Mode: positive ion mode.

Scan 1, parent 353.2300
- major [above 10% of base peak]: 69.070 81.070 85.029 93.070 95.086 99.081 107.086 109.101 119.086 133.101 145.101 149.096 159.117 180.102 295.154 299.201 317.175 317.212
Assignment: Ion formula probably C20H33O5+. Another ion of the same compound would help confirm this. Retention 221 s.
Fragment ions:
m/z 69.070 C5H9+
m/z 81.070 C6H9+
m/z 85.029 C4H5O2+
m/z 93.070 C7H9+
m/z 95.086 C7H11+
m/z 99.081 C6H11O+
m/z 107.086 C8H11+
m/z 109.101 C8H13+
m/z 119.086 C9H11+
m/z 133.101 C10H13+
m/z 145.101 C11H13+
m/z 149.096 C10H13O+
m/z 159.117 C12H15+
m/z 295.154 C16H23O5+ (C4H10 lost)
m/z 299.201 C20H27O2+ (3 H2O lost)
m/z 317.212 C20H29O3+ (2 H2O lost)

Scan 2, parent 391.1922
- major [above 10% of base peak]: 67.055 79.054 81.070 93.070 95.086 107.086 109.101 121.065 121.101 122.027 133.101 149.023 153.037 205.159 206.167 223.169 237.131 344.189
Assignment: Fragments with one fitting formula: 133.101 C10H13+, 121.101 C9H13+, 109.101 C8H13+, 107.086 C8H11+, 95.086 C7H11+, 93.070 C7H9+, 81.070 C6H9+, 79.054 C6H7+, 67.055 C5H7+. No confident formula. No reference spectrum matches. Retention 229 s.

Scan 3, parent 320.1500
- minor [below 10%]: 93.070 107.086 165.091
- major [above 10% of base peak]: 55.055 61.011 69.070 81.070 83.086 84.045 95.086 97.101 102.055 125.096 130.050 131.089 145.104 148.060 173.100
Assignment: Ion formula probably C17H22NO5+. The call may need more than this one scan. Retention 218 s.
Fragment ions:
m/z 55.055 C4H7+
m/z 69.070 C5H9+
m/z 81.070 C6H9+
m/z 83.086 C6H11+
m/z 84.045 C4H6NO+
m/z 93.070 C7H9+
m/z 95.086 C7H11+
m/z 97.101 C7H13+
m/z 102.055 C4H8NO2+
m/z 107.086 C8H11+
m/z 125.096 C8H13O+
m/z 130.050 C5H8NO3+
m/z 148.060 C5H10NO4+
m/z 165.091 C10H13O2+

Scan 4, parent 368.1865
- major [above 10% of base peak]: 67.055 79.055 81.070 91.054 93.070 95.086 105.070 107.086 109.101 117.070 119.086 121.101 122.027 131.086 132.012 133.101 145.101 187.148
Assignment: C19H30NO4S+; most likely C19H29NO4S as [M+H]+. No structure assigned. Retention 241 s.
Fragment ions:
m/z 67.055 C5H7+
m/z 79.055 C6H7+
m/z 81.070 C6H9+
m/z 91.054 C7H7+
m/z 93.070 C7H9+
m/z 95.086 C7H11+
m/z 105.070 C8H9+
m/z 107.086 C8H11+
m/z 109.101 C8H13+
m/z 117.070 C9H9+
m/z 119.086 C9H11+
m/z 121.101 C9H13+
m/z 122.027 C3H8NO2S+
m/z 131.086 C10H11+
m/z 132.012 C4H6NO2S+
m/z 133.101 C10H13+
m/z 145.101 C11H13+
m/z 187.148 C14H19+

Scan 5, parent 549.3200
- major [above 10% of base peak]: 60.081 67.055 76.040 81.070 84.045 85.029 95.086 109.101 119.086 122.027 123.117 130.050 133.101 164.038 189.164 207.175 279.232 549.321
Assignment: Ion formula probably C34H45O6+. Another ion of the same compound would help confirm this. Retention 222 s.
Fragment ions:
m/z 67.055 C5H7+
m/z 81.070 C6H9+
m/z 85.029 C4H5O2+
m/z 95.086 C7H11+
m/z 109.101 C8H13+
m/z 119.086 C9H11+
m/z 123.117 C9H15+
m/z 133.101 C10H13+
m/z 189.164 C14H21+
m/z 207.175 C14H23O+
m/z 279.232 C18H31O2+
m/z 549.321 C34H45O6+ precursor

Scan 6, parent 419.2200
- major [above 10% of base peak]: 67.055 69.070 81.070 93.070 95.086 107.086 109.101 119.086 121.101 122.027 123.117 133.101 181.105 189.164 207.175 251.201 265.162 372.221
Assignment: Fragments with one fitting formula: 133.101 C10H13+, 123.117 C9H15+, 121.101 C9H13+, 119.086 C9H11+, 109.101 C8H13+, 107.086 C8H11+, 95.086 C7H11+, 93.070 C7H9+, 81.070 C6H9+, 69.070 C5H9+, 67.055 C5H7+. Tentative formulas, best first: C19H35N2O6S+ (100% of fragment height). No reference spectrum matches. Retention 238 s.

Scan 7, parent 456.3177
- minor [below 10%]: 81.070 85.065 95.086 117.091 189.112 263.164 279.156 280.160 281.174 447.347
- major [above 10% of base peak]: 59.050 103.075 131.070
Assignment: C21H46NO9+; most likely C21H42O9 as [M+NH4]+. No structure assigned. This scan alone may not settle the call. Retention 220 s.
Fragment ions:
m/z 59.050 C3H7O+
m/z 81.070 C6H9+
m/z 85.065 C5H9O+
m/z 95.086 C7H11+
m/z 103.075 C5H11O2+
m/z 117.091 C6H13O2+
m/z 131.070 C6H11O3+
m/z 189.112 C9H17O4+

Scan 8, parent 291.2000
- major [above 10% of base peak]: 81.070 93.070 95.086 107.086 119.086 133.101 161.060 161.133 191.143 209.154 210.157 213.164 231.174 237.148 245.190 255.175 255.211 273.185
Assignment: Fragments with one fitting formula: 81.070 C6H9+. No confident formula. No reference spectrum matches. Retention 232 s.

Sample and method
Organism or sample type: Homo sapiens
Mass spectrometer: Q Exactive
Extract: methanol
Material: urine
Method: C18 positive ESI, Q Exactive
Clinical group: healthy
Dataset: Amerindians UrbanizationGradient
Accession: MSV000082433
